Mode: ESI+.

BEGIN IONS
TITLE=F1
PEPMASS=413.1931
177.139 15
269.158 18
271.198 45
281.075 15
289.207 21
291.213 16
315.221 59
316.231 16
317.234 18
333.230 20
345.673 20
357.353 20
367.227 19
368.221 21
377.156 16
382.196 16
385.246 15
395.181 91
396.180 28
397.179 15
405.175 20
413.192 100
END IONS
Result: Tentative composition C23H29N2O3S+. A better scan would help confirm this. It comes off at 6.7 min.

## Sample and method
Species: Homo sapiens
Instrument: maXis
Study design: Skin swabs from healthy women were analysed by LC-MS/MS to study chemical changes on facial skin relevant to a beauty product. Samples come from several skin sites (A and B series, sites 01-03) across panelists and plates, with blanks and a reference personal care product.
Extract: ethanol-water 1:1
Method: C18 reverse phase, ESI positive, maXis
Clinical group: healthy
Material: facial skin swab
Study: Shiseido skin samples
